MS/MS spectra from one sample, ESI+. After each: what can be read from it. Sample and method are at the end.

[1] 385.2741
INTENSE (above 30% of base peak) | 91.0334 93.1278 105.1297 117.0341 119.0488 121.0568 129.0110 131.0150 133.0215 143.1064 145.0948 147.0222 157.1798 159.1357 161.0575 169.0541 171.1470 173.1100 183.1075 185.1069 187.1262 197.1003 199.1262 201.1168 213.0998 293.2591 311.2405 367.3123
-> The ion is C25H37O3+. A better scan would help confirm this. Some main peaks are unassigned, so the spectrum may be mixed. Elutes at 11.9 min.

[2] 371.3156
INTENSE (above 30% of base peak) | 101.0596 [C5H9O2+] 111.0440 [C6H7O2+] 129.0547 [C6H9O3+]
MODERATE (5-30%) | 128.9527 147.0655 [C6H11O4+] 266.9988 285.0097 355.0704
-> Likely Di(2-ethylhexyl) adipate, CCCCC(CC)COC(=O)CCCCC(=O)OCC(CC)CCCC (C22H42O4, [M+H]+). Elutes at 12.0 min.
Possible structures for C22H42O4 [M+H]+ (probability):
Di(2-ethylhexyl) adipate, CCCCC(CC)COC(=O)CCCCC(=O)OCC(CC)CCCC 0.75
Dioctyl adipate, CCCCCCCCOC(=O)CCCCC(=O)OCCCCCCCC 0.07
other 0.18

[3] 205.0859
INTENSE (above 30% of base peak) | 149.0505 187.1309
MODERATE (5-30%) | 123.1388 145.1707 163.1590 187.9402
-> Reads as inorganic or metal-containing ion. A better scan would help confirm this. Elutes at 12.0 min.

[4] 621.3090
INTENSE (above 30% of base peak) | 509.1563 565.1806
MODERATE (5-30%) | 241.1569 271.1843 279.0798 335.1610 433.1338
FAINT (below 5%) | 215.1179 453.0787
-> The ion is C33H51O7P2+. A better scan would help confirm this. Some main peaks are unassigned, so the spectrum may be mixed. Elutes at 12.0 min.

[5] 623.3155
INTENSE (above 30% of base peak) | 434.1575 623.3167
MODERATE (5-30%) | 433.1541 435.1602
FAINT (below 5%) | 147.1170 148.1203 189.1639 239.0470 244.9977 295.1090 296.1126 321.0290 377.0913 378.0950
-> Ion formula probably C33H51O7P2+. The selected precursor is its M+2 isotope peak. Elutes at 12.1 min.

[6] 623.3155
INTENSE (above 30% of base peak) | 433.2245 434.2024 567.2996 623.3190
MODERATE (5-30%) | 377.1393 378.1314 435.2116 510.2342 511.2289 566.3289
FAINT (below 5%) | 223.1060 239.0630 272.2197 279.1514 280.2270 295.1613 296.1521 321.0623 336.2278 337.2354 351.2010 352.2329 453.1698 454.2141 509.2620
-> Ion formula probably C33H51O7P2+. The selected precursor is its M+2 isotope peak. Elutes at 12.1 min.

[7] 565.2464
INTENSE (above 30% of base peak) | 215.1429 [C15H19O+] 223.0518 [C11H12O3P+] 271.2054 [C19H27O+] 279.1144 [C15H20O3P+] 453.1223 [C21H27O7P2+ (C8H16 lost)] 509.1850 [C25H35O7P2+ (C4H8 lost)] 565.2478 [precursor]
MODERATE (5-30%) | 159.0801 [C11H11O+] 193.0406 213.1636 [C16H21+] 241.0618 [C11H14O4P+] 243.1733 [C17H23O+] 297.1257 [C15H22O4P+] 335.1769 [C19H28O3P+] 377.0908 [C15H23O7P2+ (C14H20 lost)] 397.0588 [C17H19O7P2+ (C12H24 lost)]
-> Ion formula probably C29H43O7P2+. Elutes at 12.2 min.

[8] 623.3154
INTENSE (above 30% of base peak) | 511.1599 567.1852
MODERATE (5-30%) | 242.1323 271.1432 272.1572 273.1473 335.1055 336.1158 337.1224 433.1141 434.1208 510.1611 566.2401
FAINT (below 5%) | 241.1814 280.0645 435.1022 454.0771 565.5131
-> Ion formula probably C33H51O7P2+. The selected precursor is its M+2 isotope peak. Elutes at 12.3 min.

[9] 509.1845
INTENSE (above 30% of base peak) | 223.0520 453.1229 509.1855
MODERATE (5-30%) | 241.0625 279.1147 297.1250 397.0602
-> Reads as metal adduct ion. Elutes at 12.3 min.

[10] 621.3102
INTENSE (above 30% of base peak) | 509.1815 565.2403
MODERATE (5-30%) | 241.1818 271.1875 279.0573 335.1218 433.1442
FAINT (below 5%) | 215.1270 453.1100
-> The ion is C33H51O7P2+. A better scan would help confirm this. Some main peaks are unassigned, so the spectrum may be mixed. Elutes at 12.4 min.

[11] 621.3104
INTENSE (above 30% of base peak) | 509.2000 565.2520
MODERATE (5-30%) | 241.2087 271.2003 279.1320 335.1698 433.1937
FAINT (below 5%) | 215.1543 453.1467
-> The ion is C33H51O7P2+. A better scan would help confirm this. Elutes at 12.5 min.

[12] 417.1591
INTENSE (above 30% of base peak) | 417.1592 [precursor]
MODERATE (5-30%) | 147.0208 [C5H8O3P+] 147.1171 [C11H15+] 229.0028 [C5H11O6P2+ (C14H20 lost)] 361.0967 [C15H23O6P2+ (C4H8 lost)]
FAINT (below 5%) | 117.0100 133.1013 [C10H13+] 159.0208 [C6H8O3P+] 159.0806 [C11H11O+] 161.1327 [C12H17+] 165.0312 189.1640 [C14H21+] 210.9922 [C5H9O5P2+] 215.0837 [C10H16O3P+] 215.1432 [C15H19O+] 223.0522 [C11H12O3P+ (C8H19O3P lost)] 271.2058 279.1148 [C15H20O3P+ (C4H11O3P lost)] 305.0343 [C11H15O6P2+ (C8H16 lost)] 361.1942
-> [M+H]+ of C19H30O6P2; best candidate, uncertain: CC(C)(C)c1ccc(OP2OCC3(COP(O)OC3)CO2)c(C(C)(C)C)c1. Elutes at 12.6 min.
Possible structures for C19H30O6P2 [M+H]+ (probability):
CC(C)(C)c1ccc(OP2OCC3(COP(O)OC3)CO2)c(C(C)(C)C)c1 0.58
other 0.42

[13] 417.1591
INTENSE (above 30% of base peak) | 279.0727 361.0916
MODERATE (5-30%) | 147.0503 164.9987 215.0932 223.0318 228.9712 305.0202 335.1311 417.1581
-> Ion formula probably C19H31O6P2+. A better scan would help confirm this. Some main peaks are unassigned, so the spectrum may be mixed. Elutes at 12.6 min.

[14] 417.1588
INTENSE (above 30% of base peak) | 417.1592 [precursor]
MODERATE (5-30%) | 147.0207 [C5H8O3P+] 147.1170 [C11H15+] 229.0028 [C5H11O6P2+ (C14H20 lost)] 361.0965 [C15H23O6P2+ (C4H8 lost)]
FAINT (below 5%) | 117.0100 159.0205 [C6H8O3P+] 159.0804 [C11H11O+] 161.1324 [C12H17+] 165.0312 189.1639 [C14H21+] 210.9921 [C5H9O5P2+] 215.0831 [C10H16O3P+] 215.1431 [C15H19O+] 223.0520 [C11H12O3P+ (C8H19O3P lost)] 279.1148 [C15H20O3P+ (C4H11O3P lost)] 305.0342 [C11H15O6P2+ (C8H16 lost)]
-> [M+H]+ of C19H30O6P2; best candidate, uncertain: CC(C)(C)c1ccc(OP2OCC3(COP(O)OC3)CO2)c(C(C)(C)C)c1. Elutes at 12.7 min.
Possible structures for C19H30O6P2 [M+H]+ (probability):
CC(C)(C)c1ccc(OP2OCC3(COP(O)OC3)CO2)c(C(C)(C)C)c1 0.58
other 0.42

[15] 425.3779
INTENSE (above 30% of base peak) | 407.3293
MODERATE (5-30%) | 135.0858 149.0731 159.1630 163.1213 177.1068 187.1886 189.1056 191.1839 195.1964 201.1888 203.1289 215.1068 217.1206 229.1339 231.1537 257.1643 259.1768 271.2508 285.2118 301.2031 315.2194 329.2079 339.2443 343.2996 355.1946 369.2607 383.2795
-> Ion formula probably C30H49O+. A better scan would help confirm this. Some main peaks are unassigned, so the spectrum may be mixed. Elutes at 12.8 min.

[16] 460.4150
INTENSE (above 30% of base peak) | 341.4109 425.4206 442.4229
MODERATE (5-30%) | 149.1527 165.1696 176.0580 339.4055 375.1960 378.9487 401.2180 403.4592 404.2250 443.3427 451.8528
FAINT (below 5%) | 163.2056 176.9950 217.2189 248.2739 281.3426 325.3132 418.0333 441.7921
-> Ion formula probably C30H54NO2+. A better scan would help confirm this. Some main peaks are unassigned, so the spectrum may be mixed. Elutes at 12.8 min.

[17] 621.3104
INTENSE (above 30% of base peak) | 621.3104 [precursor]
MODERATE (5-30%) | 117.0100 377.0916 [C15H23O7P2+] 453.1232 [C21H27O7P2+ (C12H24 lost)] 509.1855 [C25H35O7P2+ (C8H16 lost)] 535.2377 [C28H41O6P2+ (C5H10O lost)] 565.2479 [C29H43O7P2+ (C4H8 lost)]
FAINT (below 5%) | 147.0208 [C5H8O3P+] 147.1171 [C11H15+] 213.1639 [C16H21+] 215.1433 [C15H19O+] 223.0523 [C11H12O3P+] 271.2057 [C19H27O+] 279.1147 [C15H20O3P+] 307.1093 [C16H20O4P+] 321.0289 [C11H15O7P2+] 335.1772 [C19H28O3P+] 359.1411 [C20H24O4P+] 363.1726 [C20H28O4P+] 397.0602 [C17H19O7P2+] 433.1541 [C19H31O7P2+ (C14H20 lost)] 479.1748 [C24H33O6P2+ (C9H18O lost)] 591.3002 [C32H49O6P2+ (CH2O lost)]
-> [M+H]+ of C33H50O7P2; best candidate, uncertain: CC(C)(C)c1ccc(OP2OCC3(CO2)COP(=O)(Oc2ccc(C(C)(C)C)cc2C(C)(C)C)OC3)c(C(C)(C)C)c1. Elutes at 12.9 min.
Possible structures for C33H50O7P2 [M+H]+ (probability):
CC(C)(C)c1ccc(OP2OCC3(CO2)COP(=O)(Oc2ccc(C(C)(C)C)cc2C(C)(C)C)OC3)c(C(C)(C)C)c1 0.55
other 0.45

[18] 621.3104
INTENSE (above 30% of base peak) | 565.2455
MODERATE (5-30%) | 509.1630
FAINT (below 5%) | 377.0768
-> Ion formula probably C33H51O7P2+. A better scan would help confirm this. Elutes at 12.9 min.

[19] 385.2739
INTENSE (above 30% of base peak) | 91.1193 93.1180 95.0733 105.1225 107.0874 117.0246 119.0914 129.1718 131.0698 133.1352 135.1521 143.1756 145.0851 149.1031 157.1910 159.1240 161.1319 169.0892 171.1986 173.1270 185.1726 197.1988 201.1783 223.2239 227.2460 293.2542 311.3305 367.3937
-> The ion is C25H37O3+. A better scan would help confirm this. Some main peaks are unassigned, so the spectrum may be mixed. Elutes at 13.0 min.

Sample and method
Sample origin: Homo sapiens
Mass spectrometer: LTQ Orbitrap Velos
Material: cultured cells (lipid extract)
Method: positive ion mode lipidomics, LC-MS/MS
Strain: Huh7 cell line
Treatment: Zika virus infection
Time: 48 h post infection
Data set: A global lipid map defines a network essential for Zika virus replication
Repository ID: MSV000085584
